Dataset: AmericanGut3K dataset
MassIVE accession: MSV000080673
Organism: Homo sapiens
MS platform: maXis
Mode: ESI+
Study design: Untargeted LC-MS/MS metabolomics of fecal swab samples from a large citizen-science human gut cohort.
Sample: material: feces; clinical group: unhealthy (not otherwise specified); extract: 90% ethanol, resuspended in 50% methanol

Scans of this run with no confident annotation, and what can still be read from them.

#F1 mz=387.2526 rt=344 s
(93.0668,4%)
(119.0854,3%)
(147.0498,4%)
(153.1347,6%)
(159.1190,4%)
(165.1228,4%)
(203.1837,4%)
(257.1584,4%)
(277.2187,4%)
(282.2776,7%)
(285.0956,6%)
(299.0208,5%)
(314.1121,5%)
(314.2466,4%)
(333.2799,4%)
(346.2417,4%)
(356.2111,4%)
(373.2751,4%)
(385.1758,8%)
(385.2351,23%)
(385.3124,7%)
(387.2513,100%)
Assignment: Precursor loses CH5N to 356.2111. Fragments with one fitting formula: 119.0854 C9H11+. Formula: undetermined. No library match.

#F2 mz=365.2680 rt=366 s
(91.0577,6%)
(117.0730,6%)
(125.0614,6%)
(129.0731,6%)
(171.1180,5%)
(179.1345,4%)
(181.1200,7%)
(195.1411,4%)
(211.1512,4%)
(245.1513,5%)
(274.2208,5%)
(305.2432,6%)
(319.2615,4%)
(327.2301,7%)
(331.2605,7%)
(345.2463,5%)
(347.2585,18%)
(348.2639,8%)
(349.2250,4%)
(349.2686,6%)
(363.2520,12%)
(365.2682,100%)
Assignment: Tentative composition C22H37O4+. This scan alone may not settle the call.

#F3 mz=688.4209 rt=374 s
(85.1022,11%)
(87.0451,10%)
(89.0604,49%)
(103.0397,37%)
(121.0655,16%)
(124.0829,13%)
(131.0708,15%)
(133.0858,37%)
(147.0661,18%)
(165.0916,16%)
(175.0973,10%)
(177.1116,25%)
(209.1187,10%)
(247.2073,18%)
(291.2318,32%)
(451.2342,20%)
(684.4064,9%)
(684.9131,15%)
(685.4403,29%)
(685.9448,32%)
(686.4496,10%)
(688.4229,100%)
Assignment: Fragments with one fitting formula: 103.0397 C4H7O3+, 89.0604 C4H9O2+, 87.0451 C4H7O2+, 85.1022 C6H13+. Often a marker: 89.0604 (polyethylene glycol unit); isomers are possible. Formula: undetermined. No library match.

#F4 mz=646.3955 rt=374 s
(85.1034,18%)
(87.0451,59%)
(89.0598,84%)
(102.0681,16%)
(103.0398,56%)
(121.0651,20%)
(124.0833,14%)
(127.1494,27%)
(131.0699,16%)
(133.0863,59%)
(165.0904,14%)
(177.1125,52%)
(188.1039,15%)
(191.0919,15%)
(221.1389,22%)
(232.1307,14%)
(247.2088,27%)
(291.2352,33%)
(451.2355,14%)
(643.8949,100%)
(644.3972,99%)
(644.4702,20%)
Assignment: Fragments with one fitting formula: 127.1494 C9H19+, 103.0398 C4H7O3+, 89.0598 C4H9O2+, 87.0451 C4H7O2+. Often a marker: 89.0598 (polyethylene glycol unit); isomers are possible. Formula: undetermined. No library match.

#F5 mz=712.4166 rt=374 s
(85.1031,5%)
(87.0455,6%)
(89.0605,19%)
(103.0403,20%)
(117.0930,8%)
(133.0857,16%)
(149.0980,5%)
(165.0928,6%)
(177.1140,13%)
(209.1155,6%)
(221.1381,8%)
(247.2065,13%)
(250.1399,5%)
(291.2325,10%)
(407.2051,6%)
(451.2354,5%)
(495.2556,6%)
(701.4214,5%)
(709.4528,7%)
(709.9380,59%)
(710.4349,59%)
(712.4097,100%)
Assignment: Fragments with one fitting formula: 165.0928 C10H13O2+, 103.0403 C4H7O3+, 89.0605 C4H9O2+, 87.0455 C4H7O2+. Often a marker: 89.0605 (polyethylene glycol unit); isomers are possible. Formula: undetermined. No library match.

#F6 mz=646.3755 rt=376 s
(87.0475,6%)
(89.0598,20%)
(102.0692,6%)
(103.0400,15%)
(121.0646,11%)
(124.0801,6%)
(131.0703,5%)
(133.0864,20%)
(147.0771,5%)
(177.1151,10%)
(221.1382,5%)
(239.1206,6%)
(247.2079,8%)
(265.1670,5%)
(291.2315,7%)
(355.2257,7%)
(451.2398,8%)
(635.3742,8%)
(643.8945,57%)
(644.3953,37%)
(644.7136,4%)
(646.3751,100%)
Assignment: Fragments with one fitting formula: 147.0771 C5H11N2O3+, 103.0400 C4H7O3+, 89.0598 C4H9O2+. Often a marker: 89.0598 (polyethylene glycol unit); isomers are possible. Formula: undetermined. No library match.

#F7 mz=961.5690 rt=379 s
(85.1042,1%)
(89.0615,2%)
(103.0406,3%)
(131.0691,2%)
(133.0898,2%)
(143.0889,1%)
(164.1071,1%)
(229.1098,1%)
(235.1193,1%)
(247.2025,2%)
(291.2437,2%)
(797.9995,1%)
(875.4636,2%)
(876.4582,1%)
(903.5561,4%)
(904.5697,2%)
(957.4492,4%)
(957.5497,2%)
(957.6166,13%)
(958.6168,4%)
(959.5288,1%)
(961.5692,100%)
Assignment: Formula: undetermined. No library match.

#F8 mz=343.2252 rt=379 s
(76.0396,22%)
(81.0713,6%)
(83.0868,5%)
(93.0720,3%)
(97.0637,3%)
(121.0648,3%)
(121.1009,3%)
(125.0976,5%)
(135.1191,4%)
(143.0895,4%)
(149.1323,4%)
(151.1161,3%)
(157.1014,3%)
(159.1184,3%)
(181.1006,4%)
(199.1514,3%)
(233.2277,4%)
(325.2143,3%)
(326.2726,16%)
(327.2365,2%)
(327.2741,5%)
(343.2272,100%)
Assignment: Ion formula C20H32NaO3+; adduct and structure open. Another ion of the same compound would help confirm this.
